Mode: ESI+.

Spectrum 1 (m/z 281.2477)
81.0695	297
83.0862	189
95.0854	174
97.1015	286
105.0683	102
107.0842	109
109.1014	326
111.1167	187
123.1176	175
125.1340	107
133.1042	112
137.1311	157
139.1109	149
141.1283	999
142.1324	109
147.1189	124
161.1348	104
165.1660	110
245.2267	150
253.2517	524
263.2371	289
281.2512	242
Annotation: Ion formula C18H33O2+; adduct and structure open. Estimated probability 1.00. RT = 6.6 min.
Annotated peaks: 81.0695: C6H9+ | 83.0862: C6H11+ (loss of C12H22O2) | 95.0854: C7H11+ (loss of C11H22O2) | 97.1015: C7H13+ (loss of C11H20O2) | 109.1014: C8H13+ (loss of C10H20O2) | 111.1167: C8H15+ (loss of C10H18O2) | 123.1176: C9H15+ (loss of C9H18O2) | 139.1109: C9H15O+ (loss of C9H18O) | 245.2267: C18H29+ (loss of 2 H2O) | 253.2517: C17H33O+ (loss of CO) | 263.2371: C18H31O+ (loss of H2O)

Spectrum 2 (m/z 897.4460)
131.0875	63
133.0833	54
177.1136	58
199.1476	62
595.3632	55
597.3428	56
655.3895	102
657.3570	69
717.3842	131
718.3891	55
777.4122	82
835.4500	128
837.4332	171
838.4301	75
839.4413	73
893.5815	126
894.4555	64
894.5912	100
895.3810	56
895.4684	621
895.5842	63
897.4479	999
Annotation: Ion formula probably C43H70NaO18+. This scan alone may not settle the call. RT = 6.5 min

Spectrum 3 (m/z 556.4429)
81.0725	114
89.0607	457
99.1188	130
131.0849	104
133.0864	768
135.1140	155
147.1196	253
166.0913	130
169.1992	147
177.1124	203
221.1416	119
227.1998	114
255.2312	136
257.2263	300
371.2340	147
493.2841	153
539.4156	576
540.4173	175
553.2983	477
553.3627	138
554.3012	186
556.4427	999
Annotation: Likely formula C28H58O9 ([M+NH4]+, ion C28H62NO9+). RT = 6.6 min

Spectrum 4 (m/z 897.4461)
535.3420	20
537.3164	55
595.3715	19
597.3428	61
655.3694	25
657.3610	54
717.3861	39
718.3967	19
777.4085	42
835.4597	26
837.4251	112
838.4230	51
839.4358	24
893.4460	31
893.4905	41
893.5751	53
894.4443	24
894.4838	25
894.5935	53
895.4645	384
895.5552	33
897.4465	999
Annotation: Ion formula probably C43H70NaO18+. This scan alone may not settle the call. RT = 6.5 min

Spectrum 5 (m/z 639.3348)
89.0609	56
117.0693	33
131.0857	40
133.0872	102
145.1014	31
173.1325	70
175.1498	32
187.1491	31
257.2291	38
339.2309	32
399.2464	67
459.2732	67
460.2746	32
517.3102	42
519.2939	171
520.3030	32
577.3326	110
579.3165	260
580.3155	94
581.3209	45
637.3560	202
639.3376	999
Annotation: Ion formula probably C31H52NaO12+. This scan alone may not settle the call. Estimated probability 0.79. RT = 6.5 min.
Annotated peaks: 117.0693: C9H9+ | 131.0857: C10H11+ | 145.1014: C11H13+ | 173.1325: C13H17+ | 459.2732: C25H40NaO6+ (loss of C6H12O6) | 517.3102: C28H46NaO7+ (loss of C3H6O5) | 520.3030: C29H44O8+• | 577.3326: C30H50NaO9+ (loss of CH2O3) | 639.3376: C31H52NaO12+ (precursor)

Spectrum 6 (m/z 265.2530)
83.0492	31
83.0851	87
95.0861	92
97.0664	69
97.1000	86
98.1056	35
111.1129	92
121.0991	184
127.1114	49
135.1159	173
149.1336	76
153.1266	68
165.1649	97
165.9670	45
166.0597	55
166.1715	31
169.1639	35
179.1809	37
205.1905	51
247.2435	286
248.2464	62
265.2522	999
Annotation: Ion formula C18H33O+; adduct and structure open. RT = 6.5 min

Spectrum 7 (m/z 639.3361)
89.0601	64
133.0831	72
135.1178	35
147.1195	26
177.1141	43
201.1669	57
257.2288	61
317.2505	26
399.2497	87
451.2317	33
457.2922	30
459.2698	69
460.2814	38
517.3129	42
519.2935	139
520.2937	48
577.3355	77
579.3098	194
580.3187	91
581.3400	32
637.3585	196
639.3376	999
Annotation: Ion formula probably C31H52NaO12+. This scan alone may not settle the call. Estimated probability 0.77. RT = 6.5 min.
Annotated peaks: 89.0601: C4H9O2+ | 399.2497: C23H36NaO4+ | 459.2698: C25H40NaO6+ (loss of C6H12O6) | 460.2814: C25H41NaO6+• | 577.3355: C30H50NaO9+ (loss of CH2O3) | 579.3098: C29H48NaO10+ (loss of C2H4O2) | 580.3187: C29H49NaO10+• | 639.3376: C31H52NaO12+ (precursor)

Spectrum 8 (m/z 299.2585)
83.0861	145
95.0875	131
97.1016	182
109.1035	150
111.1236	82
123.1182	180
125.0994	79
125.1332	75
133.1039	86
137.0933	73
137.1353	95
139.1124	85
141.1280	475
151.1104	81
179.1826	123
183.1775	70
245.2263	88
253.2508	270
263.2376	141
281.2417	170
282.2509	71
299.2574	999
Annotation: Ion formula C18H35O3+; adduct and structure open. This scan alone may not settle the call. Estimated probability 0.98. RT = 6.6 min.
Annotated peaks: 83.0861: C6H11+ | 97.1016: C7H13+ | 125.1332: C9H17+ (loss of C9H18O3) | 139.1124: C9H15O+ (loss of C9H20O2) | 141.1280: C9H17O+ (loss of C9H18O2) | 151.1104: C10H15O+ (loss of C8H20O2) | 245.2263: C18H29+ (loss of 3 H2O) | 253.2508: C17H33O+ (loss of CH2O2) | 263.2376: C18H31O+ (loss of 2 H2O) | 299.2574: C18H35O3+ (precursor)
Chance of each structure for C18H34O3 [M+H]+: FA 18:1+1O, CCCCCCCCC1OC1CCCCCCCC(=O)O 10% | 10-Oxooctadecanoic acid, CCCCCCCCC(=O)CCCCCCCCC(=O)O 8% | something else 82%

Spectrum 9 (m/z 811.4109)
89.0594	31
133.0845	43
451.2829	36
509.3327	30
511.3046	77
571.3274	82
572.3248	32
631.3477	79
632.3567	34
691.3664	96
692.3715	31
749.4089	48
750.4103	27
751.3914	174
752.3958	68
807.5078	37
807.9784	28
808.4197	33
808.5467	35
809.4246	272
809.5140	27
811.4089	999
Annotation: Ion formula probably C39H64NaO16+. Estimated probability 0.58. RT = 6.5 min.
Annotated peaks: 89.0594: C4H9O2+ | 451.2829: C27H40NaO4+ | 509.3327: C25H49O10+ | 511.3046: C29H44NaO6+ | 631.3477: C33H52NaO10+ (loss of C6H12O6) | 749.4089: C38H62NaO13+ (loss of CH2O3) | 751.3914: C39H59O14+ (loss of H5NaO2) | 811.4089: C39H64NaO16+ (precursor)

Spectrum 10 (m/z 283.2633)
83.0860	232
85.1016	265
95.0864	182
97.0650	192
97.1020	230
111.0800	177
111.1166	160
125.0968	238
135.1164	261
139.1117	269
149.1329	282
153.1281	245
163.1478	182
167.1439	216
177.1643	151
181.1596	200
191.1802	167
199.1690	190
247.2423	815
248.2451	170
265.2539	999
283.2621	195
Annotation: Ion formula C18H35O2+; adduct and structure open. Estimated probability 1.00. RT = 6.4 min.
Annotated peaks: 83.0860: C6H11+ | 85.1016: C6H13+ (loss of C12H22O2) | 95.0864: C7H11+ (loss of C11H24O2) | 97.0650: C6H9O+ (loss of C12H26O) | 97.1020: C7H13+ (loss of C11H22O2) | 111.0800: C7H11O+ (loss of C11H24O) | 111.1166: C8H15+ (loss of C10H20O2) | 125.0968: C8H13O+ (loss of C10H22O) | 135.1164: C10H15+ (loss of C8H20O2) | 139.1117: C9H15O+ (loss of C9H20O) | 149.1329: C11H17+ (loss of C7H18O2) | 153.1281: C10H17O+ (loss of C8H18O) | 199.1690: C12H23O2+ (loss of C6H12) | 247.2423: C18H31+ (loss of 2 H2O) | 283.2621: C18H35O2+ (precursor)

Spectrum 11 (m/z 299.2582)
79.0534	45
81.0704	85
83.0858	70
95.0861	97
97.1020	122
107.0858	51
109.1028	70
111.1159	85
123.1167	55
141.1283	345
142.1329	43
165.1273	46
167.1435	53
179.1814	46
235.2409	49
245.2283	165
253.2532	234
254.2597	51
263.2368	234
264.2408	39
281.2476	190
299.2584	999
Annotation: Likely formula C18H34O3 ([M+H]+, ion C18H35O3+). Likely class: Fatty Acyls. Estimated probability 0.88. RT = 6.6 min.
Annotated peaks: 79.0534: C6H7+ | 81.0704: C6H9+ | 83.0858: C6H11+ | 95.0861: C7H11+ | 97.1020: C7H13+ | 107.0858: C8H11+ (loss of C10H24O3) | 111.1159: C8H15+ (loss of C10H20O3) | 123.1167: C9H15+ (loss of C9H20O3) | 167.1435: C11H19O+ (loss of C7H16O2) | 235.2409: C17H31+ (loss of CH2O2 + H2O) | 253.2532: C17H33O+ (loss of CH2O2) | 263.2368: C18H31O+ (loss of 2 H2O) | 281.2476: C18H33O2+ (loss of H2O) | 299.2584: C18H35O3+ (precursor)
Chance of each structure for C18H34O3 [M+H]+: 10-Oxooctadecanoic acid, CCCCCCCCC(=O)CCCCCCCCC(=O)O 26% | FA 18:1+1O, CCCCCCCCC1OC1CCCCCCCC(=O)O 5% | something else 69%

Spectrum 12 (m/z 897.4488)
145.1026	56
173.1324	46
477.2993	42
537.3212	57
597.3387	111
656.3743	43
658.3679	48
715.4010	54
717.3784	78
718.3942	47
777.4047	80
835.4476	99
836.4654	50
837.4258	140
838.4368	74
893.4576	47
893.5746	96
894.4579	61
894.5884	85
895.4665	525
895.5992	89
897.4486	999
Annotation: Ion formula probably C43H70NaO18+. This scan alone may not settle the call. RT = 6.5 min

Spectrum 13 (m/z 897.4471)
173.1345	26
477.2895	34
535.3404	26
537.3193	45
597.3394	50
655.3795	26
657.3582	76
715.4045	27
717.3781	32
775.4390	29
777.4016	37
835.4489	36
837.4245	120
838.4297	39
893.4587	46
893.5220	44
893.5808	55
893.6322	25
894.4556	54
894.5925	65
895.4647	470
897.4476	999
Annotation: Ion formula probably C43H70NaO18+. This scan alone may not settle the call. RT = 6.5 min

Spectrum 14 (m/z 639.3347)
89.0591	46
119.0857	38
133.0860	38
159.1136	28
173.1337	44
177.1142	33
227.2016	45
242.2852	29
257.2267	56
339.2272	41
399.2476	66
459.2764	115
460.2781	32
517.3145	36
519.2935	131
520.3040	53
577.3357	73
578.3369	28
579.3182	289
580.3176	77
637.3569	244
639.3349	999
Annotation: Ion formula probably C31H52NaO12+. This scan alone may not settle the call. Estimated probability 0.79. RT = 6.5 min.
Annotated peaks: 89.0591: C4H9O2+ | 119.0857: C9H11+ | 227.2016: C14H27O2+ | 257.2267: C19H29+ | 339.2272: C21H32NaO2+ | 399.2476: C23H36NaO4+ | 459.2764: C20H43O11+ (loss of C11H9NaO) | 520.3040: C29H44O8+• | 577.3357: C30H50NaO9+ (loss of CH2O3) | 579.3182: C31H47O10+ (loss of H5NaO2) | 580.3176: C29H49NaO10+• | 639.3349: C31H52NaO12+ (precursor)

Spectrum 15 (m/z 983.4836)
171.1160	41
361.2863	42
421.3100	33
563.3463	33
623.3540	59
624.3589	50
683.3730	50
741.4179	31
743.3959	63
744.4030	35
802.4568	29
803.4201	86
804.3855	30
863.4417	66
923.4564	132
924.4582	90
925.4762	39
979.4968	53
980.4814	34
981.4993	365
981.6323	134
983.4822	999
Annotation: Ion formula probably C47H76NaO20+. This scan alone may not settle the call. RT = 6.6 min

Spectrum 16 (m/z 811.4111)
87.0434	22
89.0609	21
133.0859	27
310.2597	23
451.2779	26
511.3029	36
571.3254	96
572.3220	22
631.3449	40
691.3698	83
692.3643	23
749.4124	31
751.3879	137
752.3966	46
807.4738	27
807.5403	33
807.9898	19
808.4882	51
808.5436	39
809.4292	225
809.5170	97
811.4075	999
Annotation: Ion formula probably C39H64NaO16+. This scan alone may not settle the call. RT = 6.5 min

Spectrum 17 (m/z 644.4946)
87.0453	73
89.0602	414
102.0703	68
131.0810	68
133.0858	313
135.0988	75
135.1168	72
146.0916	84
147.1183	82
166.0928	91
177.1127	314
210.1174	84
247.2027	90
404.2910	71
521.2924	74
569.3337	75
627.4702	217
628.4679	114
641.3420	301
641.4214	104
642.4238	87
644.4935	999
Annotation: Tentatively CCCCCCCCCCCCOCCOCCOCCOCCOCCOCCOCCOCCOCCOCCO or a related isomer (C32H66O11, [M+NH4]+). RT = 6.5 min

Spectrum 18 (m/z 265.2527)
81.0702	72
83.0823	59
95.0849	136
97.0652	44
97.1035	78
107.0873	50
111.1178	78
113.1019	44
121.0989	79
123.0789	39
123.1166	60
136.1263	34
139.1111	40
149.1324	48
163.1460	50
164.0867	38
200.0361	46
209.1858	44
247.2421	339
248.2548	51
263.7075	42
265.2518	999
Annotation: Likely formula C18H34O2 ([M+H-H2O]+, ion C18H33O+). Estimated probability 0.88. RT = 6.4 min.
Annotated peaks: 81.0702: C6H9+ (loss of C12H24O) | 95.0849: C7H11+ (loss of C11H22O) | 97.0652: C6H9O+ (loss of C12H24) | 123.1166: C9H15+ (loss of C9H18O) | 139.1111: C9H15O+ (loss of C9H18) | 149.1324: C11H17+ (loss of C7H16O) | 247.2421: C18H31+ (loss of H2O) | 265.2518: C18H33O+ (precursor)

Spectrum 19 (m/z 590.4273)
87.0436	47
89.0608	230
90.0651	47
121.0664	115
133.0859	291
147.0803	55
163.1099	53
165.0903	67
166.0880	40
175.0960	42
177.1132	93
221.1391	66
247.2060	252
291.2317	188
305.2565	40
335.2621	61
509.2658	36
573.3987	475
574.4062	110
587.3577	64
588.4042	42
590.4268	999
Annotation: Likely formula C31H56O9 ([M+NH4]+, ion C31H60NO9+). Estimated probability 0.76. RT = 6.4 min.
Annotated peaks: 87.0436: C4H7O2+ | 147.0803: C10H11O+ | 165.0903: C10H13O2+ | 175.0960: C8H15O4+ | 247.2060: C17H27O+ | 291.2317: C19H31O2+ | 573.3987: C31H57O9+ (loss of NH3) | 590.4268: C31H60NO9+ (precursor)
Chance of each structure for C31H56O9 [M+NH4]+: CCCCCCC(C)(C)c1ccc(OCCOCCOCCOCCOCCOCCOCCOCCO)cc1 19% | CCCCCCCCCc1ccc(OCCOCCOCCOCCOCCOCCOCCOCCO)cc1 18% | something else 63%

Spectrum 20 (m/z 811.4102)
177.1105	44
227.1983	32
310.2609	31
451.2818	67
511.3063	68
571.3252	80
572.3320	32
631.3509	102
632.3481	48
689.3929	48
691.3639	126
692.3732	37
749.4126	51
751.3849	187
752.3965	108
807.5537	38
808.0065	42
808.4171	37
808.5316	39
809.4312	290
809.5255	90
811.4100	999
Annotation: Ion formula probably C39H64NaO16+. This scan alone may not settle the call. Estimated probability 0.81. RT = 6.5 min.
Annotated peaks: 451.2818: C27H40NaO4+ | 571.3252: C31H48NaO8+ | 572.3320: C31H49NaO8+• | 631.3509: C28H55O15+ (loss of C11H9NaO) | 632.3481: C33H53NaO10+• | 689.3929: C31H61O16+ (loss of C8H3Na) | 751.3849: C37H60NaO14+ (loss of C2H4O2) | 811.4100: C39H64NaO16+ (precursor)

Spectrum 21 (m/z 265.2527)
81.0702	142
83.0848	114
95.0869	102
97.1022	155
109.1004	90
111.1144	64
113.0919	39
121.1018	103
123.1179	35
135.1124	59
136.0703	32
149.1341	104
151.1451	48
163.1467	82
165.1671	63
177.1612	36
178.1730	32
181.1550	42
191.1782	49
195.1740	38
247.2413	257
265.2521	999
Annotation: Ion formula C18H33O+; adduct and structure open. This scan alone may not settle the call. RT = 6.4 min

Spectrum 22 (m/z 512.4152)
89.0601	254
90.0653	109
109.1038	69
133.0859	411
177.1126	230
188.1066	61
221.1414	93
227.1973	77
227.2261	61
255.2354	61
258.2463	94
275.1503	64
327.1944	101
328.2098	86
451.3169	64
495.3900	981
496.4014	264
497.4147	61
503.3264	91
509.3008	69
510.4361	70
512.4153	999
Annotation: Likely formula C26H54O8 ([M+NH4]+, ion C26H58NO8+). Estimated probability 0.75. RT = 6.6 min.
Annotated peaks: 89.0601: C4H9O2+ | 188.1066: C12H14NO+ | 495.3900: C26H55O8+ (loss of NH3) | 512.4153: C26H58NO8+ (precursor)
Chance of each structure for C26H54O8 [M+NH4]+: Dodecylheptaglycol, CCCCCCCCCCCCOCCOCCOCCOCCOCCOCCOCCO 38% | something else 62%

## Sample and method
Source: Homo sapiens
MS platform: maXis
Preparation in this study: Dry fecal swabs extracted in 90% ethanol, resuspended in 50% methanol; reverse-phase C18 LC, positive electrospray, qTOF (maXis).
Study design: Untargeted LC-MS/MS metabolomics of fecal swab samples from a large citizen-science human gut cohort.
Clinical group: unhealthy (not otherwise specified)
Material: feces
Extract: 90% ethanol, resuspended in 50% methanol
Study: AmericanGut3K dataset
Keywords: Fecal
